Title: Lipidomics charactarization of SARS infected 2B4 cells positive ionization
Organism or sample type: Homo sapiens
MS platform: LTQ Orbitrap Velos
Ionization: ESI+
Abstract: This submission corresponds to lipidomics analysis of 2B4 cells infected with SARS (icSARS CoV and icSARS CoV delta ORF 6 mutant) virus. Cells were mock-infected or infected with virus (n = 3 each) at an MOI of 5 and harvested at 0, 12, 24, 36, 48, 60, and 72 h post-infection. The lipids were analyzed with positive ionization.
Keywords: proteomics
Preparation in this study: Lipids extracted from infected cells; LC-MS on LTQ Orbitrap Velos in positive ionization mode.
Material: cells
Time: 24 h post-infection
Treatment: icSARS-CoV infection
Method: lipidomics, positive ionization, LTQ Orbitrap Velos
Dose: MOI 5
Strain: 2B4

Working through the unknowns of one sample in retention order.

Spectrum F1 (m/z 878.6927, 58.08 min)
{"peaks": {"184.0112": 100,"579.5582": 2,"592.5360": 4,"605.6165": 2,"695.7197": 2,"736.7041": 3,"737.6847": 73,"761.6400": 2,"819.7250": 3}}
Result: Best ion formula, uncertain: C52H97NO7P+.
Peak assignments: 737.6847 = C47H94O3P+ (C5H3NO4 lost) | 592.5360 = C34H75NO4P+

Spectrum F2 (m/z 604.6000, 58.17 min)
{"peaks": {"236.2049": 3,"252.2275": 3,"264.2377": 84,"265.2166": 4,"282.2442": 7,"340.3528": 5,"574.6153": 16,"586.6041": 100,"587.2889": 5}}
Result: Ion formula C40H78NO2+; adduct and structure open. A better scan would help confirm this. Some main peaks are unassigned, so the spectrum may be mixed.

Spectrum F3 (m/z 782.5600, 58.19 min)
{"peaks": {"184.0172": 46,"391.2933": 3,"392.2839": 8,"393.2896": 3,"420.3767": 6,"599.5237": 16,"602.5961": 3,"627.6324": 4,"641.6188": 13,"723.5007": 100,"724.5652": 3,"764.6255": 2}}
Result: Ion formula C42H82NNaO8P+; adduct and structure open. A better scan would help confirm this.

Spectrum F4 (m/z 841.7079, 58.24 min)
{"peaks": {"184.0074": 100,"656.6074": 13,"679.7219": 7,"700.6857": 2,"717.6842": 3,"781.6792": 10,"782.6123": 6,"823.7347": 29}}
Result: Best ion formula, uncertain: C49H98N2O6P+. A better scan would help confirm this.

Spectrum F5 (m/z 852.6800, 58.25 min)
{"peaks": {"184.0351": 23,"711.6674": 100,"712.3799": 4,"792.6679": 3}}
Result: Best ion formula, uncertain: C50H95NO7P+. A better scan would help confirm this.

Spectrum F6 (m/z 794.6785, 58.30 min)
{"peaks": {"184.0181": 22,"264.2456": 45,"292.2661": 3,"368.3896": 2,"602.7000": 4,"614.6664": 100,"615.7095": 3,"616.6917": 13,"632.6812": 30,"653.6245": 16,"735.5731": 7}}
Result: Likely the lipid HexCer 42:1;O2 (C48H93NO8, [M+H-H2O]+). A better scan would help confirm this.

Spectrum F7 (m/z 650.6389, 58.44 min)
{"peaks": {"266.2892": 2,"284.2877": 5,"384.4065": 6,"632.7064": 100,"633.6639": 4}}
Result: Best ion formula, uncertain: C42H84NO3+. A better scan would help confirm this. Some main peaks are unassigned, so the spectrum may be mixed.

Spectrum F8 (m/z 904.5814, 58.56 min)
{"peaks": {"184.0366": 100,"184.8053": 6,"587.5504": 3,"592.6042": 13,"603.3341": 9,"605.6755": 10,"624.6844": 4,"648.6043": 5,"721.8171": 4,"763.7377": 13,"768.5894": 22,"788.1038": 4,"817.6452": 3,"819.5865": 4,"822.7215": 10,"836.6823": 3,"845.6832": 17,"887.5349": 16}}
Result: Best ion formula, uncertain: C47H87NO13P+. A better scan would help confirm this.

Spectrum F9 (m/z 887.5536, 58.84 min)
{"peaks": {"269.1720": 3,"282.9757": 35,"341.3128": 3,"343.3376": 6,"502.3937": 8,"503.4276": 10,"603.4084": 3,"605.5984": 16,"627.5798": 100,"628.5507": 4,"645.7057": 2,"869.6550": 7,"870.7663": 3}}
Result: Likely formula C45H85O13P ([M+Na]+, ion C45H85NaO13P+). Class: Glycerophospholipids. A better scan would help confirm this.
Peak assignments: 605.5984 = C44H77+ | 503.4276 = C29H59O6+

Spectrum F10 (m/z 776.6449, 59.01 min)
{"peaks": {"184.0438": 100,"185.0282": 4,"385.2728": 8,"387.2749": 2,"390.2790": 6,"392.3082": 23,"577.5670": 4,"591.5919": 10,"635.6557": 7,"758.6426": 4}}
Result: Best ion formula, uncertain: C44H91NO7P+.

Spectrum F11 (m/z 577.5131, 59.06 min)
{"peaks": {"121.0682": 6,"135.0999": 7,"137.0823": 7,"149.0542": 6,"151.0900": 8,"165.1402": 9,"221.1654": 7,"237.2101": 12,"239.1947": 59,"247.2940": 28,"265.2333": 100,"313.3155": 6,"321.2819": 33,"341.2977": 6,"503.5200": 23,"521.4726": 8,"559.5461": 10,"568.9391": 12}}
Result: Ion formula C37H69O4+; adduct and structure open. A better scan would help confirm this.

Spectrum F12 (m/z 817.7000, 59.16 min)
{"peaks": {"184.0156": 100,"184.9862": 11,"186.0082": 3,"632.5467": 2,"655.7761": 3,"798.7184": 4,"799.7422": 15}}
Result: Best ion formula, uncertain: C47H96N2O6P+. What was isolated is the M+2 isotope of that ion.

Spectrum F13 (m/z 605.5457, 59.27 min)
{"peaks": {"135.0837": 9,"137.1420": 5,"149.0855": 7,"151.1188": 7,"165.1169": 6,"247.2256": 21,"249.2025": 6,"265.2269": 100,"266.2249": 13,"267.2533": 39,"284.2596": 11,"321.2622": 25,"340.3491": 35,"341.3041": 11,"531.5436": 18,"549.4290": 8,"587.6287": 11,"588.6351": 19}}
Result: Best ion formula, uncertain: C39H73O4+.

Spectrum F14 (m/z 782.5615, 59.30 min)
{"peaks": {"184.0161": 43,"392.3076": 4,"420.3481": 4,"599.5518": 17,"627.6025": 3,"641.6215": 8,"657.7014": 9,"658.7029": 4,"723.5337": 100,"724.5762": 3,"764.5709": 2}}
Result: Best ion formula, uncertain: C42H82NNaO8P+. A better scan would help confirm this.

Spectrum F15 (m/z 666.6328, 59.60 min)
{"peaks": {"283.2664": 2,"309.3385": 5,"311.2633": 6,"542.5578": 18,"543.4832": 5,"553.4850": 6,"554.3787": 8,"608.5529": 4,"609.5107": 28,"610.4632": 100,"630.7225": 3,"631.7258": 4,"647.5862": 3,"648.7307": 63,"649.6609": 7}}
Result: Best ion formula, uncertain: C42H84NO4+. Some main peaks are unassigned, so the spectrum may be mixed.

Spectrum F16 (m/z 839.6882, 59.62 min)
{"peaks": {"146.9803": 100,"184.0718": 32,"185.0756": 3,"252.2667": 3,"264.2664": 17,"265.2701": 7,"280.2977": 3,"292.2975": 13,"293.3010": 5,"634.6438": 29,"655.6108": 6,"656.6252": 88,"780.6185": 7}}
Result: Likely formula C47H97N2O6P ([M+Na]+, ion C47H97N2NaO6P+).
Peak assignments: 780.6185 = C44H88NNaO6P+ (C3H9N lost) | 656.6252 = C42H83NNaO2+ (C5H14NO4P lost) | 634.6438 = C42H84NO2+ | 292.2975 = C20H38N+ | 264.2664 = C18H34N+ | 146.9803 = C2H5NaO4P+

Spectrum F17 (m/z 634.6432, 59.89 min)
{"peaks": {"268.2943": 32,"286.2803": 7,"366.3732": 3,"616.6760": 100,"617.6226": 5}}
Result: Best ion formula, uncertain: C42H84NO2+. Some main peaks are unassigned, so the spectrum may be mixed.

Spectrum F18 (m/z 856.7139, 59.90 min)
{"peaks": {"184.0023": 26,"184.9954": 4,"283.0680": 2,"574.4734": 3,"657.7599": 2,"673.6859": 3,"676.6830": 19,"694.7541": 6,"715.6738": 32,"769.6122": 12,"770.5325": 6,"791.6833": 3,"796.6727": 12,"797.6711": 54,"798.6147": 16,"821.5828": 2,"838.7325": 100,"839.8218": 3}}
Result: Best ion formula, uncertain: C50H98NO9+. A better scan would help confirm this.

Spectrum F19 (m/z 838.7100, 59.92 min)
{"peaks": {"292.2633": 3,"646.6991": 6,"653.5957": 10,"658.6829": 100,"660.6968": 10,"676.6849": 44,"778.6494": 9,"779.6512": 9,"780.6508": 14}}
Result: Likely formula C50H95NO8 ([M+H]+, ion C50H96NO8+). A better scan would help confirm this.
Peak assignments: 778.6494 = C47H88NO7+ (C3H8O lost) | 676.6849 = C49H88+• | 660.6968 = C45H90NO+ (C5H6O7 lost) | 658.6829 = C45H88NO+ (C5H8O7 lost)

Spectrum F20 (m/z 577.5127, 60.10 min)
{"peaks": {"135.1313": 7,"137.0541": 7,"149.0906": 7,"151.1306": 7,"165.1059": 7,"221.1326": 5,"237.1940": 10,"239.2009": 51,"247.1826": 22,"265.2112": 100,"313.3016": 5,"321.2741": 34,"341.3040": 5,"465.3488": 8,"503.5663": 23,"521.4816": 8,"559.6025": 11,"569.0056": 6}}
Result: Best ion formula, uncertain: C37H69O4+. A better scan would help confirm this.

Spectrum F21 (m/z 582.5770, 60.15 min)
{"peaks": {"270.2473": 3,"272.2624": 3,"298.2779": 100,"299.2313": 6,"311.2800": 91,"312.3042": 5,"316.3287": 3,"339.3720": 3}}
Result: Best ion formula, uncertain: C37H76NO3+. A better scan would help confirm this.

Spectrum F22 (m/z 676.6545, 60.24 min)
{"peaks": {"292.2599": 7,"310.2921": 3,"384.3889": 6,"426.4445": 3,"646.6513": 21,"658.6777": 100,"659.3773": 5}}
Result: Likely inorganic or metal-containing ion.

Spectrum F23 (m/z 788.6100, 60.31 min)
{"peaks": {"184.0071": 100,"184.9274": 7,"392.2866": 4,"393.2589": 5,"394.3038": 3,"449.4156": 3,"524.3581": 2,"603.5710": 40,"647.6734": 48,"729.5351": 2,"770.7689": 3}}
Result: Best ion formula, uncertain: C44H87NO8P+. A better scan would help confirm this.

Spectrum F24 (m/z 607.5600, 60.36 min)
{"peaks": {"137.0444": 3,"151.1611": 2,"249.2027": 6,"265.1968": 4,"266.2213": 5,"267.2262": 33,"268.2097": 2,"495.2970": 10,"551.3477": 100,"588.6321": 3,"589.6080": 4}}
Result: Ion formula C39H75O4+; adduct and structure open. A better scan would help confirm this.

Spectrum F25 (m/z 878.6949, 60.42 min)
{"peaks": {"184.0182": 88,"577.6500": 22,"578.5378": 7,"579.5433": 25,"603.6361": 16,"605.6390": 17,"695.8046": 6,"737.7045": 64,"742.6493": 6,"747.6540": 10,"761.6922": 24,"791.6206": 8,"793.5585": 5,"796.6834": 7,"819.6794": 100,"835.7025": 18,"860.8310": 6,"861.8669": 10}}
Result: Best ion formula, uncertain: C52H97NO7P+. A better scan would help confirm this.
Peak assignments: 819.6794 = C50H94NO5P+• | 747.6540 = C44H92O6P+ (C8H5NO lost) | 579.5433 = C41H71O+
